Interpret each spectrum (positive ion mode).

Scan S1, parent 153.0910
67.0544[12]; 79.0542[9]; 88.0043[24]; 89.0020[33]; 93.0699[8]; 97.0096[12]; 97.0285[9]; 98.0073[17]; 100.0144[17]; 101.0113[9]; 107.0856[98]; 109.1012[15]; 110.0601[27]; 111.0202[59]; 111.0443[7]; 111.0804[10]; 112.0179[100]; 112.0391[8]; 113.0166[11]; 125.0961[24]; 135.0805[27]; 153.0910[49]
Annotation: Mass differences fit H2O to 135.0805, CO to 125.0961, CO2 to 109.1012, CH2O2 to 107.0856. The ion is C9H13O2+. This scan alone may not settle the call. Some main peaks are unassigned, so the spectrum may be mixed. Elutes at 7.4 min.

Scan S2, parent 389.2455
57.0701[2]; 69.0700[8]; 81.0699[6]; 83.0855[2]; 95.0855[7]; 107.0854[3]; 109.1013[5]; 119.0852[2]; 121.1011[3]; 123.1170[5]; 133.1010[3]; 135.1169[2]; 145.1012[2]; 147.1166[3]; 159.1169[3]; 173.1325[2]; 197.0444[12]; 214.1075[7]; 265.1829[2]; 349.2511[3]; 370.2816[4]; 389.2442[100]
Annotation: The ion is C25H34NaO2+. This ion alone may not settle the call. Elutes at 7.5 min.

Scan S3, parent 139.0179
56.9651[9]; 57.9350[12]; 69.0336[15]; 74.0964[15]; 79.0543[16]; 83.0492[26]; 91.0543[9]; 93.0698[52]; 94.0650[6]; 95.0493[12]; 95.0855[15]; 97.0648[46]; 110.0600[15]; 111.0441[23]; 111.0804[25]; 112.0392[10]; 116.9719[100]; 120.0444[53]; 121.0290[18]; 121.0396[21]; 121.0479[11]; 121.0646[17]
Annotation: Not annotated. Elutes at 7.4 min.

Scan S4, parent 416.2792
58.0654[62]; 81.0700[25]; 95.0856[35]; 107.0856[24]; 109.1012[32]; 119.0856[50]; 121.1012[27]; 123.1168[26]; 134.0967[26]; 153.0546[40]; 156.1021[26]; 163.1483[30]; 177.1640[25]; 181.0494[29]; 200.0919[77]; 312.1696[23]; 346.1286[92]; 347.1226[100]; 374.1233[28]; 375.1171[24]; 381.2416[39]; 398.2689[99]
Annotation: Mass differences fit H2O to 398.2689, H2O + NH3 to 381.2416. Ion C25H38NO4+, likely [M+H]+ of C25H37NO4; structure open. Elutes at 7.5 min.

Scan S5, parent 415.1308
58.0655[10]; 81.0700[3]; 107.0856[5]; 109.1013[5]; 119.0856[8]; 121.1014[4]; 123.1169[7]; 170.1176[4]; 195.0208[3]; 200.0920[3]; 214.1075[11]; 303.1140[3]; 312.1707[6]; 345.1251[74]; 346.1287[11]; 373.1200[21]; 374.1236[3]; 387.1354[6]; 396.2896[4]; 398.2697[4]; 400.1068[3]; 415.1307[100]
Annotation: Mass differences fit C2H2O to 373.1200. [M+H]+ of C23H23ClO5; a weak lead is CCC(C)C=C(C)C=CC1=CC2=C(Cl)C3=C(C(C)=O)C(=O)OC3(C)C(=O)C2=CO1 or something close to it. Elutes at 7.5 min.
Ranked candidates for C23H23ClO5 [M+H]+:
  CCC(C)C=C(C)C=CC1=CC2=C(Cl)C3=C(C(C)=O)C(=O)OC3(C)C(=O)C2=CO1: 0.20
  Rubrorotiorin, CCC(C)C=C(C)C=CC1=CC2=C(Cl)C(=O)C3(C)OC(=O)C(C(C)=O)=C3C2=CO1: 0.19
  not listed: 0.61

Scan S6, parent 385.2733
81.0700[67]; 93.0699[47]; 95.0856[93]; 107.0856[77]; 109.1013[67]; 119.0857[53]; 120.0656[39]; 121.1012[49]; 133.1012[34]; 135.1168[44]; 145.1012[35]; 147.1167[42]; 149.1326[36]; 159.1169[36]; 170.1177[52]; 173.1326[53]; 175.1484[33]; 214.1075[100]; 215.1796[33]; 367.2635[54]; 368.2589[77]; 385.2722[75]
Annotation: Mass differences fit H2O to 367.2635. The ion is C25H37O3+. Elutes at 7.5 min.

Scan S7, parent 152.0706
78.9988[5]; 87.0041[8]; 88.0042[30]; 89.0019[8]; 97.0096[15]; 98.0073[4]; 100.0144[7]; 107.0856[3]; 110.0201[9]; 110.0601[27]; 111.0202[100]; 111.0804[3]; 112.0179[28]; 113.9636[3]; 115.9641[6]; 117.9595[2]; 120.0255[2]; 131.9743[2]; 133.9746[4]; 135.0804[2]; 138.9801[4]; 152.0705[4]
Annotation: Mass differences fit C2H2O to 110.0601. Best ion formula, uncertain: C8H10NO2+. Some main peaks are unassigned, so the spectrum may be mixed. Elutes at 7.3 min.

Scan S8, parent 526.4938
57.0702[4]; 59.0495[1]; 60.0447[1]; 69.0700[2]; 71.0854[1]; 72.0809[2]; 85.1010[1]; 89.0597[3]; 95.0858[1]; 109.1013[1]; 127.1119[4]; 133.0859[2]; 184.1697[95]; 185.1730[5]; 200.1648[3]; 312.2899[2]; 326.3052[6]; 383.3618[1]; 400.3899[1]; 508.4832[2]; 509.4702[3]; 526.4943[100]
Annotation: Best ion formula, uncertain: C31H64N3O3+. Elutes at 7.3 min.
Ranked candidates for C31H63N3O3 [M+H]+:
  CCCCCCCC(=O)NCCCNCCCCNC(=O)CCCCCCCCCCCCCCCO (in silico): 0.06
  CCCCCCCCCCCCCC(O)CC(=O)NCCCCNCCCNC(=O)CCCCCCC (in silico): 0.04
  not listed: 0.90

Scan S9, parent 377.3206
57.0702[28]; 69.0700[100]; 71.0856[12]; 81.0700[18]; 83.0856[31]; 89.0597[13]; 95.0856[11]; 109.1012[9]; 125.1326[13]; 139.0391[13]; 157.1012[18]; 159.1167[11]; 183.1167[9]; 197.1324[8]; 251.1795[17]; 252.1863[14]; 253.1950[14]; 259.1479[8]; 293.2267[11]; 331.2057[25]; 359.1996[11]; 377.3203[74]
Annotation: Ion C28H41+, likely [M+H-2H2O]+ of C28H44O2; structure open. Class: Steroids and steroid derivatives. Elutes at 7.3 min.
Ranked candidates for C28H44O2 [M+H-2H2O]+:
  5,6-Epoxyergosterol, CC(C)C(C)C=CC(C)C1CCC2C3=CC4OC45CC(O)CCC5(C)C3CCC21C: 0.20
  CC(C)C(C)C=CC(C)C1CCC2C3=CCC4(O)CC(O)CCC4(C)C3=CCC21C (in silico): 0.04
  CC(C)C(C)C=CC(C)C1CCC2C3=CC(O)C4=CC(O)CCC4(C)C3CCC21C (in silico): 0.04
  not listed: 0.72

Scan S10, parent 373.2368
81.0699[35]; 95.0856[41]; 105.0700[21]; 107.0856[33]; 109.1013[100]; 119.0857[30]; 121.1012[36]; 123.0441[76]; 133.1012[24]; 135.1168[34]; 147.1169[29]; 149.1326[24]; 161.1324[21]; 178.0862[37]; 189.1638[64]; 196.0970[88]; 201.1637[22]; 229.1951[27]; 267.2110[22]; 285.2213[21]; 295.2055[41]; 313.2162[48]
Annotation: Mass differences fit C2H4O2 to 313.2162. Best ion formula, uncertain: C23H33O4+. Elutes at 7.3 min.

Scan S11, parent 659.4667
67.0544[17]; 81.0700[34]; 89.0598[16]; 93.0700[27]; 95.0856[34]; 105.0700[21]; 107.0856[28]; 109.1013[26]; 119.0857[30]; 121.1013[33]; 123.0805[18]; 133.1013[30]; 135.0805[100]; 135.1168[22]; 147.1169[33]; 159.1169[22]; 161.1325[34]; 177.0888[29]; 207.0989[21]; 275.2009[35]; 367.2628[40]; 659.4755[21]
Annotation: Low-mass fragments fit 161.1325 C12H17+, 147.1169 C11H15+, 135.0805 C9H11O+, 133.1013 C10H13+, 121.1013 C9H13+, 119.0857 C9H11+, 95.0856 C7H11+, 81.0700 C6H9+. Ranked ion formulas (unconfirmed): C43H63O5+ (score 0.70, explains 91%). The first would be C43H62O5 as [M+H]+. Elutes at 7.5 min.

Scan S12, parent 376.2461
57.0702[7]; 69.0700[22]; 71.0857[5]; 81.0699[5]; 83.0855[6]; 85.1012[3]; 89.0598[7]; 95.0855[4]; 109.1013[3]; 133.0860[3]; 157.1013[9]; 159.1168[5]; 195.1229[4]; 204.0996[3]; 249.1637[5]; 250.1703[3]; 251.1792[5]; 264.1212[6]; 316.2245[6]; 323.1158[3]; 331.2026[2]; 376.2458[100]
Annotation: Mass differences fit C2H4O2 to 316.2245. Ion C20H35NNaO4+, likely [M+Na]+ of C20H35NO4; structure open. Elutes at 7.4 min.

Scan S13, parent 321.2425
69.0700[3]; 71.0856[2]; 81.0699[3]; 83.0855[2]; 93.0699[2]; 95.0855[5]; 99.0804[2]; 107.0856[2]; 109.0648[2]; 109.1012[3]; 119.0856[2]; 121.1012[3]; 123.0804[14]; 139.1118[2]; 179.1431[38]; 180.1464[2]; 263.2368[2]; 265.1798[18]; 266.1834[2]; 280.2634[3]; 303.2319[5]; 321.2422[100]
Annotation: Mass differences fit H2O to 303.2319, C4H8 to 265.1798. Tentatively the lipid FA 20:4;O (C20H32O3, [M+H]+). Elutes at 7.5 min.

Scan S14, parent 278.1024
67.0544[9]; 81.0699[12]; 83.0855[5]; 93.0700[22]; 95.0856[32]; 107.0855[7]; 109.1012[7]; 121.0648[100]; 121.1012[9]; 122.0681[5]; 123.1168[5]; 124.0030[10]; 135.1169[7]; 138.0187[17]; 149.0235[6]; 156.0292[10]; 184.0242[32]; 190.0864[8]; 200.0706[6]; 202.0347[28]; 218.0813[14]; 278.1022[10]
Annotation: Mass differences fit C2H4O2 to 218.0813. Likely MCA17-1, CC=CC=CC=CC(O)=C1C(=O)NC(CC(=O)O)C1=O (C14H15NO5, [M+H]+). Elutes at 7.3 min.
Ranked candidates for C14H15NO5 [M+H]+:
  MCA17-1, CC=CC=CC=CC(O)=C1C(=O)NC(CC(=O)O)C1=O: 0.73
  not listed: 0.27

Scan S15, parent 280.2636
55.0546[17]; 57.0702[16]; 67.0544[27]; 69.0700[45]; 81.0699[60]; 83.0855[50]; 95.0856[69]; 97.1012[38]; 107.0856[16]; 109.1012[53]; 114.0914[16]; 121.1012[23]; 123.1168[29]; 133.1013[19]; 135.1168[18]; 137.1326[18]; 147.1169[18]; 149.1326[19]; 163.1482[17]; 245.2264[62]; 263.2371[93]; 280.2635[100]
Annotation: Mass differences fit NH3 to 263.2371, H2O + NH3 to 245.2264. The ion is C18H34NO+. Class: Fatty Acyls. Elutes at 7.4 min.

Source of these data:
Source: Alternaria
Mass spectrometer: Q Exactive
Study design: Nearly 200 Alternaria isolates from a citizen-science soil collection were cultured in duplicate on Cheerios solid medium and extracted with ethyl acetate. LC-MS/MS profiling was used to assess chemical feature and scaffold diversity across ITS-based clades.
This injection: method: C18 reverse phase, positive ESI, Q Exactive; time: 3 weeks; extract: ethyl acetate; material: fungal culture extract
Data set: Chemical and Genetic Fungal Diversity
Tags: LCMS, ALTERNARIA
Repository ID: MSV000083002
